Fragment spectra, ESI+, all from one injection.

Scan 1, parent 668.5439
55.0186 | 8 C3H3O+
55.0549 | 16 C4H7+
57.0342 | 5 C3H5O+
57.0707 | 20 C4H9+
67.0550 | 28 C5H7+
69.0706 | 10 C5H9+
71.0497 | 4 C4H7O+
71.0862 | 25 C5H11+
79.0547 | 11 C6H7+
81.0704 | 22 C6H9+
83.0861 | 9 C6H11+
85.1014 | 7 C6H13+
86.0971 | 6
91.0546 | 4 C7H7+
93.0705 | 10 C7H9+
95.0495 | 4 C6H7O+
95.0859 | 21 C7H11+
97.1015 | 7 C7H13+
99.0811 | 7 C6H11O+
105.0704 | 6 C8H9+
107.0501 | 5 C7H7O+
107.0855 | 6 C8H11+
109.1011 | 9 C8H13+
121.0652 | 6 C8H9O+
121.1014 | 5 C9H13+
125.0603 | 4 C7H9O2+
125.0967 | 5 C8H13O+
133.1015 | 5 C10H13+
184.0735 | 10 C9H12O4+•
275.2000 | 12
293.2107 | 100 C18H29O3+
341.3044 | 65 C21H41O3+
367.2474 | 34 C21H35O5+
580.4409 | 4
633.5087 | 30 C39H69O6+ loss of H2O + NH3
-> Ion formula probably C39H74NO7+. Eluted at 3.8 min.

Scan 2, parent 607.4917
55.0550 | 29 C4H7+
57.0341 | 7 C3H5O+
57.0706 | 32 C4H9+
67.0548 | 45 C5H7+
69.0704 | 28 C5H9+
71.0862 | 36 C5H11+
79.0549 | 28 C6H7+
81.0339 | 25 C5H5O+
81.0704 | 48 C6H9+
83.0495 | 8 C5H7O+
83.0859 | 19 C6H11+
85.1016 | 16 C6H13+
86.0967 | 7
91.0547 | 18 C7H7+
93.0703 | 49 C7H9+
95.0495 | 24 C6H7O+
95.0860 | 32 C7H11+
97.1014 | 10 C7H13+
105.0704 | 20 C8H9+
107.0859 | 26 C8H11+
109.1016 | 19 C8H13+
119.0861 | 14 C9H11+
121.1011 | 14 C9H13+
133.1013 | 17 C10H13+
135.1172 | 12 C10H15+
147.1172 | 9 C11H15+
151.1118 | 22 C10H15O+
161.1329 | 10 C12H17+
179.1428 | 25 C12H19O+
184.0737 | 10
277.2158 | 100 C18H29O2+
295.2276 | 10 C18H31O3+
313.2736 | 57 C19H37O3+
351.2535 | 43 C21H35O4+
438.4583 | 7
589.4834 | 90 C37H65O5+ loss of H2O
-> Ion formula probably C37H67O6+. Eluted at 3.8 min.

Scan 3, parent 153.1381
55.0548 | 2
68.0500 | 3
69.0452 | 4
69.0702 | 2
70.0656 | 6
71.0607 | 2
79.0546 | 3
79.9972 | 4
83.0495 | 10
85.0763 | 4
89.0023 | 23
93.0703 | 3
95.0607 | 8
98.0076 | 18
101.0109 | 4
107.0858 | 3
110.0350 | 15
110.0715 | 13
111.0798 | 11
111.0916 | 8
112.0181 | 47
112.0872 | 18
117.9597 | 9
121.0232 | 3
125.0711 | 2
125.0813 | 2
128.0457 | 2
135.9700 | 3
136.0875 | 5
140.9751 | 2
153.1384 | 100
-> Ion formula probably C9H17N2+. Another ion of the same compound would help confirm this. Eluted at 3.9 min.

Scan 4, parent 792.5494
57.0706 | 8 C4H9+
60.0815 | 6 C3H10N+
67.0548 | 10 C5H7+
69.0705 | 4 C5H9+
71.0861 | 4 C5H11+
79.0548 | 5 C6H7+
81.0704 | 8 C6H9+
86.0968 | 32 C5H12N+
91.0546 | 8 C7H7+
93.0704 | 5 C7H9+
95.0859 | 6 C7H11+
124.9999 | 19 C2H6O4P+
184.0733 | 100 C5H15NO4P+
607.5564 | 5
651.5332 | 32
-> Ion formula probably C45H79NO8P+. Class: Glycerophospholipids. Eluted at 3.9 min.

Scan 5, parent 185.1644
58.9433 | 4
70.0657 | 17 C4H8N+
72.0813 | 100 C4H10N+
75.9460 | 4
96.0812 | 4 C6H10N+ loss of C4H11NO
97.0764 | 8 C5H9N2+ loss of C5H12O
98.0968 | 14 C6H12N+ loss of C4H9NO
98.9616 | 12
112.0997 | 8
114.0915 | 96 C6H12NO+ loss of C4H9N
114.9564 | 29
115.9642 | 22
116.9720 | 55
117.9799 | 32
125.1073 | 6 C7H13N2+ loss of C3H8O
132.9669 | 14
133.9747 | 5
139.9879 | 23
140.9956 | 15
141.1385 | 38 C8H17N2+ loss of C2H4O
142.1225 | 7 C8H16NO+ loss of C2H5N
155.9830 | 5
156.9905 | 8
161.9697 | 11
185.1648 | 30 C10H21N2O+ (precursor)
-> Ion formula probably C10H21N2O+. Eluted at 4.0 min.

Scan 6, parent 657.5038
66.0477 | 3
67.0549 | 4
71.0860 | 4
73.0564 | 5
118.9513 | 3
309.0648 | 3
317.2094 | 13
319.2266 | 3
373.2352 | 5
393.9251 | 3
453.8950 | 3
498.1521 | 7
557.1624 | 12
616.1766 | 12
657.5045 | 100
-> Ion formula probably C39H70NaO6+. Another ion of the same compound would help confirm this. Eluted at 4.0 min.

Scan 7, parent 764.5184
55.0550 | 9 C4H7+
57.0706 | 23 C4H9+
67.0548 | 28 C5H7+
69.0706 | 8 C5H9+
71.0861 | 13 C5H11+
79.0547 | 19 C6H7+
81.0704 | 23 C6H9+
83.0858 | 7 C6H11+
85.1017 | 8 C6H13+
86.0967 | 7 C5H12N+
91.0546 | 29 C7H7+
93.0703 | 15 C7H9+
95.0859 | 19 C7H11+
105.0702 | 14 C8H9+
107.0856 | 7 C8H11+
109.1017 | 6 C8H13+
117.0703 | 10 C9H9+
119.0855 | 9 C9H11+
131.0857 | 7 C10H11+
164.0087 | 4
184.0734 | 10 C5H15NO4P+
623.5022 | 100
-> The ion is C43H75NO8P+. Class: Glycerophospholipids. Eluted at 4.1 min.

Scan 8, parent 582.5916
281.2943 | 24
282.2789 | 100 C18H36NO+
299.3055 | 14 C18H39N2O+
537.5342 | 39
-> Tentatively N-[2-(hexadecanoylamino)ethyl]octadecanamide, CCCCCCCCCCCCCCCCCC(=O)NCCNC(=O)CCCCCCCCCCCCCCC or a related isomer (C36H72N2O2, [M+NH4]+). Eluted at 4.1 min.
Structure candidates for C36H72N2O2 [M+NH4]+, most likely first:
  N-[2-(hexadecanoylamino)ethyl]octadecanamide, CCCCCCCCCCCCCCCCCC(=O)NCCNC(=O)CCCCCCCCCCCCCCC (0.64)
  something else (0.36)

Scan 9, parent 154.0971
54.0346 | 10 C3H4N+
56.0502 | 12 C3H6N+ loss of C4H6N2O
58.0659 | 7 C3H8N+ loss of C4H4N2O
60.0452 | 8 C2H6NO+ loss of C5H6N2
68.0499 | 9 C4H6N+ loss of C3H6N2O
70.0294 | 6 C3H4NO+ loss of C4H8N2
70.0657 | 12 C4H8N+ loss of C3H4N2O
71.0609 | 13 C3H7N2+ loss of C4H5NO
72.0450 | 40 C3H6NO+ loss of C4H6N2
72.0814 | 15 C4H10N+ loss of C3H2N2O
81.0453 | 16 C4H5N2+ loss of C3H7NO
82.0532 | 5
83.0610 | 40 C4H7N2+ loss of C3H5NO
85.0401 | 8 C3H5N2O+ loss of C4H7N
90.0013 | 10
94.0659 | 6 C6H8N+ loss of CH4N2O
95.0608 | 41 C5H7N2+ loss of C2H5NO
96.0083 | 6
97.0767 | 11 C5H9N2+ loss of C2H3NO
98.0608 | 6 C5H8NO+ loss of C2H4N2
99.0063 | 8
99.0556 | 5 C4H7N2O+ loss of C3H5N
101.0118 | 7
110.0720 | 9 C5H8N3+ loss of C2H4O
111.0922 | 10 C6H11N2+ loss of HNCO
112.0183 | 9
112.0508 | 46 C4H6N3O+ loss of C3H6
112.0874 | 100 C5H10N3+ loss of C2H2O
113.0170 | 23
113.0347 | 70
113.0715 | 22 C5H9N2O+ loss of C2H3N
113.1079 | 6
126.0776 | 6
136.0619 | 5
136.0869 | 34 C7H10N3+ loss of H2O
154.0975 | 99 C7H12N3O+ (precursor)
-> [M+H]+ of C7H11N3O; best candidate, uncertain: N-Acetylhistamine, CC(=O)NCCc1c[nH]cn1. Eluted at 4.2 min.
Structure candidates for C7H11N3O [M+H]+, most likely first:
  N-Acetylhistamine, CC(=O)NCCc1c[nH]cn1 (0.61)
  something else (0.39)

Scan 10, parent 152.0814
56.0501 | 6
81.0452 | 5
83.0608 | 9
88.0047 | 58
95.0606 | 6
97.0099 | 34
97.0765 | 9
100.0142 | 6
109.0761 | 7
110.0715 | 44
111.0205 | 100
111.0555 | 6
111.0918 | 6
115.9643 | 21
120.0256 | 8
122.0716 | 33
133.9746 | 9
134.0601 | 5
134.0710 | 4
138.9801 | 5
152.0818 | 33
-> Ion formula probably C7H10N3O+. This spectrum alone may not be enough to confirm it. Eluted at 4.2 min.

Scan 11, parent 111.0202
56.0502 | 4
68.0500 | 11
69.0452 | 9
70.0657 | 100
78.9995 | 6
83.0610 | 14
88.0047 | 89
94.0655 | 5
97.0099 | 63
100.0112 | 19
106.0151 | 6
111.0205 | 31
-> Unassigned. Eluted at 4.2 min.

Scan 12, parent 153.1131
55.0549 | 10 C4H7+ loss of C3H6N4
56.0502 | 7 C3H6N+ loss of C4H7N3
59.0610 | 9 C2H7N2+ loss of C5H6N2
67.0548 | 9 C5H7+ loss of C2H6N4
68.0499 | 13 C4H6N+ loss of C3H7N3
69.0454 | 18 C3H5N2+ loss of C4H8N2
69.0704 | 6 C5H9+ loss of C2H4N4
70.0657 | 30 C4H8N+ loss of C3H5N3
71.0608 | 12 C3H7N2+ loss of C4H6N2
72.0809 | 6 C4H10N+ loss of C3H3N3
79.0546 | 14
83.0497 | 47
83.0607 | 12 C4H7N2+ loss of C3H6N2
85.0766 | 24 C4H9N2+ loss of C3H4N2
89.0025 | 50
93.0702 | 20
95.0608 | 32 C5H7N2+ loss of C2H6N2
97.0648 | 11
98.0077 | 43
100.0143 | 6
101.0104 | 8
107.0857 | 6
110.0352 | 47
110.0716 | 82 C5H8N3+ loss of C2H5N
111.0443 | 7
111.0555 | 7
111.0797 | 61
111.0917 | 37 C6H11N2+ loss of CH2N2
112.0182 | 100
112.0873 | 98 C5H10N3+ loss of C2H3N
117.9599 | 20
125.0822 | 6 C5H9N4+ loss of C2H4
128.0456 | 12
135.9699 | 11
136.0869 | 27 C7H10N3+ loss of NH3
153.1133 | 80 C7H13N4+ (precursor)
-> The ion is C7H13N4+. Eluted at 4.3 min.

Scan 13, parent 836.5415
60.0815 | 7 C3H10N+
67.0548 | 7 C5H7+
79.0548 | 6 C6H7+
81.0705 | 6 C6H9+
86.0969 | 30 C5H12N+
91.0539 | 8 C7H7+
124.9999 | 21 C2H6O4P+
184.0734 | 100 C5H15NO4P+
185.0769 | 8
651.5344 | 28
-> C46H79NO10P+; most likely C46H78NO10P as [M+H]+. No structure assigned. Class: Glycerophospholipids. This scan alone may not settle the call. Eluted at 4.3 min.

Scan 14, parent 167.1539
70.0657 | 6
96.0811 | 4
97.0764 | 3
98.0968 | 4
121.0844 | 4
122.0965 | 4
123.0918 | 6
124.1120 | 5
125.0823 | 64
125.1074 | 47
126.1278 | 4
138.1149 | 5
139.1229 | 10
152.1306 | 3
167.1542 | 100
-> Ion formula probably C10H19N2+. Eluted at 4.4 min.

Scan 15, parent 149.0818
67.0297 | 100 C3H3N2+ loss of C4H6N2
68.0500 | 8 C4H6N+ loss of C3H3N3
81.0452 | 7 C4H5N2+ loss of C3H4N2
95.0605 | 5 C5H7N2+ loss of C2H2N2
105.0338 | 43
107.0607 | 17 C6H7N2+ loss of CH2N2
108.0562 | 9 C5H6N3+ loss of C2H3N
108.0688 | 41 C6H8N2+•
122.0715 | 22 C6H8N3+ loss of HCN
140.0821 | 8
149.0822 | 86 C7H9N4+ (precursor)
-> C7H9N4+; most likely C7H8N4 as [M+H]+. No structure assigned. Eluted at 4.4 min.
Structure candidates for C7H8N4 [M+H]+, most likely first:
  (4,6-Dimethylpyrimidin-2-yl)cyanamide, Cc1cc(C)nc(NC#N)n1 (0.18)
  (2,6-dimethylpyrimidin-4-yl)cyanamide, Cc1cc(NC#N)nc(C)n1 (0.10)
  5,7-dimethyl-[1,2,4]triazolo[1,5-a]pyrimidine, Cc1cc(C)n2ncnc2n1 (0.06)
  something else (0.66)

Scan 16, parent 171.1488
55.0550 | 9 C4H7+
72.0450 | 32 C3H6NO+ loss of C6H13N
72.0814 | 13 C4H10N+ loss of C5H9NO
83.0859 | 8 C6H11+ loss of C3H8N2O
84.0449 | 17 C4H6NO+ loss of C5H13N
89.0714 | 33 C3H9N2O+ loss of C6H10
100.1124 | 100 C6H14N+ loss of C3H5NO
128.1431 | 4 C8H18N+ loss of HNCO
130.0499 | 17
171.1491 | 44 C9H19N2O+ (precursor)
-> C9H19N2O+; most likely C9H18N2O as [M+H]+. No structure assigned. Eluted at 4.4 min.

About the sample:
Instrument: Q Exactive Plus
Run type: pooled QC
Method: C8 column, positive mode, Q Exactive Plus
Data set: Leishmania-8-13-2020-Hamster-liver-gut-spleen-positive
